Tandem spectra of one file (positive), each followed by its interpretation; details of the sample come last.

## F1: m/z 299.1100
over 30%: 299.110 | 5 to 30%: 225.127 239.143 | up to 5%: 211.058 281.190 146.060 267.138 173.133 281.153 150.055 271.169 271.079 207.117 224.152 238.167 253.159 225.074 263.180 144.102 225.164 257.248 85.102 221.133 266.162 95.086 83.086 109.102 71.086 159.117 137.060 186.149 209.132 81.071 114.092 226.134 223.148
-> Probably not a sample metabolite as such: calcium adduct ion, CaC12H23N2O2S+. Eluted at 1901 s.

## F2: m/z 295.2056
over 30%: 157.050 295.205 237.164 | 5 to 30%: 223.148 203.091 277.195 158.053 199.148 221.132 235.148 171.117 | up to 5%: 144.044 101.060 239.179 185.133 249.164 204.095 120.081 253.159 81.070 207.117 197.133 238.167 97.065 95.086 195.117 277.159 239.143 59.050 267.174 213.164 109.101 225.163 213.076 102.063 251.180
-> Ion formula probably C21H27O+. Eluted at 1904 s.

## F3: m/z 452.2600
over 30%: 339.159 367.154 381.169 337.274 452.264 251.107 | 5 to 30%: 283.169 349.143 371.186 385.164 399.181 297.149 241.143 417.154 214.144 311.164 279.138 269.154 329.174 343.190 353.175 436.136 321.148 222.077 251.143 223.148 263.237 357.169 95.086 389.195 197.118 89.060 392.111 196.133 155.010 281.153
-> Small ions: 95.086 C7H11+, 89.060 C4H9O2+. Eluted at 1898 s.

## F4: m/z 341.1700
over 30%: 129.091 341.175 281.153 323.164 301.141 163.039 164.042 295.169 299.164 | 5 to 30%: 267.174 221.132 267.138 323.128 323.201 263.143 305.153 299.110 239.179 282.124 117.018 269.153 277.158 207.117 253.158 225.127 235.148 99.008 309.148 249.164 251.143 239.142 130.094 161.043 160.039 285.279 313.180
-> Small ions: 129.091 C7H13O2+, 99.008 C4H3O3+. Eluted at 1893 s.

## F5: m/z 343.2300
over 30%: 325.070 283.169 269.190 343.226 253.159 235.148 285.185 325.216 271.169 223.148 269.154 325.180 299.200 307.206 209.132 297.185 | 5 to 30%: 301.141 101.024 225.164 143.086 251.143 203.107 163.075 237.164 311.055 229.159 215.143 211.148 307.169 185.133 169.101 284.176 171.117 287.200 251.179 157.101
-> Small ions: 143.086 C11H11+, 101.024 C4H5O3+. Eluted at 1894 s.

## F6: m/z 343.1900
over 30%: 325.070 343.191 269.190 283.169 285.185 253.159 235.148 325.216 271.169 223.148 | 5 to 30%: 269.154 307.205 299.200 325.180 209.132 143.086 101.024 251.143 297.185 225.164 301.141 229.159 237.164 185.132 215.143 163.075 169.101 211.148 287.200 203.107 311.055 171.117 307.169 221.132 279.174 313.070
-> Ion formula C21H27O4+; adduct and structure open. Eluted at 1890 s.
Assigned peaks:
101.024 = C4H5O3+
143.086 = C11H11+
163.075 = C10H11O2+
169.101 = C13H13+
171.117 = C13H15+
185.132 = C14H17+
203.107 = C13H15O2+
209.132 = C16H17+
211.148 = C16H19+
215.143 = C15H19O+
221.132 = C17H17+
223.148 = C17H19+
225.164 = C17H21+
229.159 = C16H21O+
235.148 = C18H19+
237.164 = C18H21+
251.143 = C18H19O+ (C3H8O3 lost)
253.159 = C18H21O+ (C3H6O3 lost)
269.154 = C18H21O2+ (C3H6O2 lost)
269.190 = C19H25O+ (C2H2O3 lost)
271.169 = C18H23O2+ (C3H4O2 lost)
279.174 = C20H23O+ (CH2O2 + H2O lost)
283.169 = C19H23O2+ (C2H4O2 lost)
285.185 = C19H25O2+ (C2H2O2 lost)
287.200 = C19H27O2+ (C2O2 lost)
297.185 = C20H25O2+ (CH2O2 lost)
299.200 = C20H27O2+ (CO2 lost)
307.169 = C21H23O2+ (2 H2O lost)
325.180 = C21H25O3+ (H2O lost)
343.191 = C21H27O4+ precursor

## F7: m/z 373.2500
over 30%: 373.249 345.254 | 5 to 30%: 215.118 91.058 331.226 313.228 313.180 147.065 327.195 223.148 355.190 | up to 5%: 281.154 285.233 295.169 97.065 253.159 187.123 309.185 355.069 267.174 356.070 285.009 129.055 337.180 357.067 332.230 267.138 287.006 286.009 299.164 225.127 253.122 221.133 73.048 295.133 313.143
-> Small ions: 129.055 C6H9O3+, 97.065 C6H9O+. Eluted at 1904 s.

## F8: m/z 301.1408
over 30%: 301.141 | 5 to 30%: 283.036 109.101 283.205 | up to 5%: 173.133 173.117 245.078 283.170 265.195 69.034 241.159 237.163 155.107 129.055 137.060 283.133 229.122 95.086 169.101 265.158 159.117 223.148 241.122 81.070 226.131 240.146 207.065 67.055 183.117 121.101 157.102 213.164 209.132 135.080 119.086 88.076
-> Ion formula probably C16H22NaO4+. Eluted at 1896 s.
Assigned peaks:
67.055 = C5H7+
69.034 = C4H5O+
81.070 = C6H9+
95.086 = C7H11+
109.101 = C8H13+
119.086 = C9H11+
121.101 = C9H13+
129.055 = C6H9O3+
135.080 = C9H11O+
137.060 = C8H9O2+
155.107 = C9H15O2+
157.102 = C12H13+
159.117 = C12H15+
169.101 = C13H13+
173.117 = C9H17O3+
173.133 = C13H17+
183.117 = C14H15+
207.065 = C11H11O4+ (C5H11Na lost)
209.132 = C16H17+ (H5NaO4 lost)
241.122 = C16H17O2+ (H5NaO2 lost)
245.078 = C12H14NaO4+ (C4H8 lost)
301.141 = C16H22NaO4+ precursor

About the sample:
Source: Aspergillus nidulans
Acquired on: Q Exactive
Preparation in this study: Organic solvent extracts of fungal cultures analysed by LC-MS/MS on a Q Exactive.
Study design: Aspergillus nidulans wild type is compared with a strain in which the histone deacetylase RpdA is knocked down, to see how HDAC loss changes the secondary metabolome. Three biological replicates of each strain were extracted with organic solvent.
Strain: FGSC A4
Extract: organic solvent extract
Genotype: wild type
Title: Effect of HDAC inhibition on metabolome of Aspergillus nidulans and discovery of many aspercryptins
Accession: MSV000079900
